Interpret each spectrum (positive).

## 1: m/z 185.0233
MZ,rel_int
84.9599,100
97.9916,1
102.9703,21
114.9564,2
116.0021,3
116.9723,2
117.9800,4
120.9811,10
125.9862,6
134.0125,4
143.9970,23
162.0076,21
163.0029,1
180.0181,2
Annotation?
Reads as calcium adduct ion (CaC5H9N2O3+). Retention 106 s.

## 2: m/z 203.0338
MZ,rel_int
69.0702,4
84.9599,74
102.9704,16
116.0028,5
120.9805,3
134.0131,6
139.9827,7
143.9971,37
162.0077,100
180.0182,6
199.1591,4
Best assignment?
Reads as calcium adduct ion (CaC5H11N2O4+). Retention 107 s.

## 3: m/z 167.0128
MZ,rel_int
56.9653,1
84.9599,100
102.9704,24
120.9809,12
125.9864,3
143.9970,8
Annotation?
Reads as inorganic or metal-containing ion. Retention 108 s.

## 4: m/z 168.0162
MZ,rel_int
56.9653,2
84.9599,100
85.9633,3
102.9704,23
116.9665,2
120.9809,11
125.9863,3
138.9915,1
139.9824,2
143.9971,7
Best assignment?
Reads as inorganic or metal-containing ion. Retention 108 s.

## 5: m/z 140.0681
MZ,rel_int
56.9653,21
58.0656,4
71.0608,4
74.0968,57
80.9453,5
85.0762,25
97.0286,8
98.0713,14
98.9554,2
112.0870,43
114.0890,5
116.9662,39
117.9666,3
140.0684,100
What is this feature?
By mass alone: 98.0713 C4H8N3+, 71.0608 C3H7N2+, 58.0656 C3H8N+. Retention 109 s.

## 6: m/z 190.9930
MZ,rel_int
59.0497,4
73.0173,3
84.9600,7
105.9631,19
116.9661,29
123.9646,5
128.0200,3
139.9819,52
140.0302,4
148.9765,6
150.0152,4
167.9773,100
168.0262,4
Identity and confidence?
Reads as inorganic or metal-containing ion. Retention 109 s.

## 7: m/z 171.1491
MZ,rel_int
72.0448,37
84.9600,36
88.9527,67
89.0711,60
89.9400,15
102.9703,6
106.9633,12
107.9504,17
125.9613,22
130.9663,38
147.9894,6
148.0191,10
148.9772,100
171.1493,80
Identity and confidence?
Tentative composition C9H19N2O+. Some main peaks are unassigned, so the spectrum may be mixed. Retention 111 s.

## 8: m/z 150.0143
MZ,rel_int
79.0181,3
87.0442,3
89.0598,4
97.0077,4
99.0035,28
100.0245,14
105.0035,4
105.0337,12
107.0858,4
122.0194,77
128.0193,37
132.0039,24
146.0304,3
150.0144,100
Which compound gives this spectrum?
Reads as magnesium adduct ion (MgC4H7O3Na+). Retention 113 s.

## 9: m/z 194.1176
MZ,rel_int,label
58.0657,13,C3H8N+
59.0497,3,C3H7O+
89.0599,3,
104.9335,1,
107.0492,2,C7H7O+ loss of C4H9NO
109.9586,1,
135.0442,45,C8H7O2+ loss of C3H9N
136.0478,1,
138.0655,1,
170.9734,1,
194.1178,100,precursor
What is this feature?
[M]+ of C11H16NO2; best candidate, uncertain: (4-carboxyphenyl)methyl-trimethylazanium, C[N+](C)(C)Cc1ccc(C(=O)O)cc1. Retention 114 s.
Chance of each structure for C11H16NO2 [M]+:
  (4-carboxyphenyl)methyl-trimethylazanium, C[N+](C)(C)Cc1ccc(C(=O)O)cc1 (0.57)
  (3-carboxyphenyl)methyl-trimethylazanium, C[N+](C)(C)Cc1cccc(C(=O)O)c1 (0.06)
  not listed (0.37)

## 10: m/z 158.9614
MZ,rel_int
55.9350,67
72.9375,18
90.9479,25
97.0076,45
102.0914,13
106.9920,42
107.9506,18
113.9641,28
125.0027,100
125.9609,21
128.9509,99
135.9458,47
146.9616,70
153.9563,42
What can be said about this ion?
Reads as inorganic or metal-containing ion. Retention 116 s.

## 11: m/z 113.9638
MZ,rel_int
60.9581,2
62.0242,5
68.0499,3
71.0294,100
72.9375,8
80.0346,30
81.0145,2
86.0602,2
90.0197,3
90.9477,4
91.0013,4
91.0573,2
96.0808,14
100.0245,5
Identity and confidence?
Reads as iron adduct ion (FeC2H4NO+). A better scan would help confirm this. Retention 121 s.

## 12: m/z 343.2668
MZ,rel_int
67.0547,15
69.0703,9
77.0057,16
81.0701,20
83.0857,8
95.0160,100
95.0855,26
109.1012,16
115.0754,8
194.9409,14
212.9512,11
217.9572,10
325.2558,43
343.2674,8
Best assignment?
Precursor loses H2O to 325.2558. By mass alone: 115.0754 C6H11O2+, 109.1012 C8H13+, 95.0855 C7H11+, 83.0857 C6H11+, 81.0701 C6H9+, 69.0703 C5H9+, 67.0547 C5H7+. Formula candidates: C20H39O2S+ (score 0.13, explains 79%). Retention 123 s.

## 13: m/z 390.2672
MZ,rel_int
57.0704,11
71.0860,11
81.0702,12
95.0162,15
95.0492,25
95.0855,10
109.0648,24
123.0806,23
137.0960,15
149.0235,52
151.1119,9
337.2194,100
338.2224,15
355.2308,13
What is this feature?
Precursor loses H2O + NH3 to 355.2308. Formula candidates: C20H40NO4S+ (score 0.88, explains 95%). The first would be C20H39NO4S as [M+H]+. Assuming C20H40NO4S+: peaks explained: 355.2308 C20H35O3S+, 337.2194 C20H33O2S+, 151.1119 C10H15O+, 137.0960 C9H13O+, 123.0806 C8H11O+, 109.0648 C7H9O+, 95.0855 C7H11+, 95.0492 C6H7O+, 95.0162 C2H7O2S+, 81.0702 C6H9+, 71.0860 C5H11+, 57.0704 C4H9+. Retention 123 s.

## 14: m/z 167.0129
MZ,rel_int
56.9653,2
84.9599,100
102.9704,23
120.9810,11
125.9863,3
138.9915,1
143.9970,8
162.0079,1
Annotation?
Reads as inorganic or metal-containing ion. Retention 124 s.

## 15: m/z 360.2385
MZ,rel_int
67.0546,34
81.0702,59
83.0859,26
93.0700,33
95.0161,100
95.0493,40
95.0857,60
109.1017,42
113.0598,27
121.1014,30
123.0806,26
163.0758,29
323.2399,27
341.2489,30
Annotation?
By mass alone: 123.0806 C8H11O+, 121.1014 C9H13+, 113.0598 C6H9O2+, 109.1017 C8H13+, 95.0857 C7H11+, 95.0493 C6H7O+, 93.0700 C7H9+, 83.0859 C6H11+, 81.0702 C6H9+, 67.0546 C5H7+. Retention 126 s.

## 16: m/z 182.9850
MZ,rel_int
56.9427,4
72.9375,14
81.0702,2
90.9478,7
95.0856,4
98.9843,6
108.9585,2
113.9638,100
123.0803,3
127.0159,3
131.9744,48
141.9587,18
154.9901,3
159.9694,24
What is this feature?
Reads as inorganic or metal-containing ion. Retention 127 s.

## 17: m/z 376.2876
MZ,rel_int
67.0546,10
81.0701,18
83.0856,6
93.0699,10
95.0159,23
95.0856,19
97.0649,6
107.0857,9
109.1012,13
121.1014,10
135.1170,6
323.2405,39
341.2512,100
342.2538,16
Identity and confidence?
Precursor loses H2O + NH3 to 341.2512. Formula candidates: C20H42NO3S+ (score 0.60, explains 91%). The first would be C20H41NO3S as [M+H]+. Assuming C20H42NO3S+: fragment formulas: 341.2512 C20H37O2S+, 323.2405 C20H35OS+, 135.1170 C10H15+, 121.1014 C9H13+, 109.1012 C8H13+, 107.0857 C8H11+, 97.0649 C6H9O+, 95.0856 C7H11+, 95.0159 C2H7O2S+, 93.0699 C7H9+, 83.0856 C6H11+, 81.0701 C6H9+, 67.0546 C5H7+. Retention 130 s.

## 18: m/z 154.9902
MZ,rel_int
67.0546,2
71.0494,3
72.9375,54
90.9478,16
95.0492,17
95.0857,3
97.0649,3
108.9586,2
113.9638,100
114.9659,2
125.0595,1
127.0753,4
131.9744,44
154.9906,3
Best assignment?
Reads as inorganic or metal-containing ion. Retention 135 s.

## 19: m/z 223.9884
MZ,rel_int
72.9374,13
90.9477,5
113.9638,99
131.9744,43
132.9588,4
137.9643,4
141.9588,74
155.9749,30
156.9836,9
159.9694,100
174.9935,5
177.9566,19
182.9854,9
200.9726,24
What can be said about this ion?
Reads as inorganic or metal-containing ion. Retention 139 s.

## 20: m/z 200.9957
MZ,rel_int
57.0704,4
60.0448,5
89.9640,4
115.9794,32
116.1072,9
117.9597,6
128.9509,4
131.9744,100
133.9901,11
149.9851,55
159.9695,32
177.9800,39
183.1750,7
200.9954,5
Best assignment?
Reads as inorganic or metal-containing ion. Retention 145 s.

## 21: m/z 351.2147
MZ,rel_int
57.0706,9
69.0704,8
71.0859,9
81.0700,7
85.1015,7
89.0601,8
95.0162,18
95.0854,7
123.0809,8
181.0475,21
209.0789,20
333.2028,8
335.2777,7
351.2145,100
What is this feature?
Tentative composition C20H31O5+. The call may need more than this one scan. Retention 149 s.

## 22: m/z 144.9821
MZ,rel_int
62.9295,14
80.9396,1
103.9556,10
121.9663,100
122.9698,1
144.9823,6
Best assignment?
Reads as inorganic or metal-containing ion. Retention 150 s.

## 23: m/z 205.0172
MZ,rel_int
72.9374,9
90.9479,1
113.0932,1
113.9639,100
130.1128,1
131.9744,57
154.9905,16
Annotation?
Reads as inorganic or metal-containing ion. Retention 151 s.

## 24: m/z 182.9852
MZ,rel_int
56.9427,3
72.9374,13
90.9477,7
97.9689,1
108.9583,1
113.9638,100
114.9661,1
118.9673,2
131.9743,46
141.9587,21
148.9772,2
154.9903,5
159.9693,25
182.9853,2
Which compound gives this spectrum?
Reads as inorganic or metal-containing ion. Retention 158 s.

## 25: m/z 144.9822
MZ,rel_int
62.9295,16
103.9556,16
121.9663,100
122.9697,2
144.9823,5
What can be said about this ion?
Reads as inorganic or metal-containing ion. Retention 166 s.

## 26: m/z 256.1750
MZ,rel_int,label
53.9980,4,
59.9779,4,
89.0599,100,C4H9O2+
97.0325,6,
133.0860,59,C6H13O3+
239.1497,41,C10H23O6+ loss of NH3
What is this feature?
Likely pentaethylene glycol, OCCOCCOCCOCCOCCO or a close isomer (C10H22O6, [M+NH4]+). Retention 170 s.
Chance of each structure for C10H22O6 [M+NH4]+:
  pentaethylene glycol, OCCOCCOCCOCCOCCO (0.45)
  not listed (0.55)

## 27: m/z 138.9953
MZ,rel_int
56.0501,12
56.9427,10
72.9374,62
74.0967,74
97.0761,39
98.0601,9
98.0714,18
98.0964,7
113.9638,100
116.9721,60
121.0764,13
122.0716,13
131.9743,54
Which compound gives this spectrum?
Reads as inorganic or metal-containing ion. Retention 172 s.

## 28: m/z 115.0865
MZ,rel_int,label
56.0500,26,C3H6N+ loss of C2H5NO
57.0340,2,
58.0657,4,
59.0609,50,C2H7N2+ loss of C3H4O
60.0449,3,
70.0655,6,C4H8N+ loss of CH3NO
72.0813,2,
73.0764,100,C3H9N2+ loss of C2H2O
74.0603,14,C3H8NO+ loss of C2H3N
74.0969,3,
77.0257,2,
99.0250,2,
115.0868,16,precursor
What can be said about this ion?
Ion C5H11N2O+, likely [M+H]+ of C5H10N2O; structure open. Retention 173 s.
Chance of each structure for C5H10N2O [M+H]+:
  N-(1-aminopropylidene)acetamide, CCC(N)=NC(C)=O (0.06)
  N-ethanimidoyl-N-methylacetamide, CC(=N)N(C)C(C)=O (0.05)
  not listed (0.89)

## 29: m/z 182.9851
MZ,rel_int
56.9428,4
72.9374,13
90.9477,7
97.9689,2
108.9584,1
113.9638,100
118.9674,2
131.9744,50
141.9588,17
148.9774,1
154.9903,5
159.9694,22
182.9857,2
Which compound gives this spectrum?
Reads as inorganic or metal-containing ion. Retention 174 s.

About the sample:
Source: Rattus norvegicus
Instrument: maXis
Sample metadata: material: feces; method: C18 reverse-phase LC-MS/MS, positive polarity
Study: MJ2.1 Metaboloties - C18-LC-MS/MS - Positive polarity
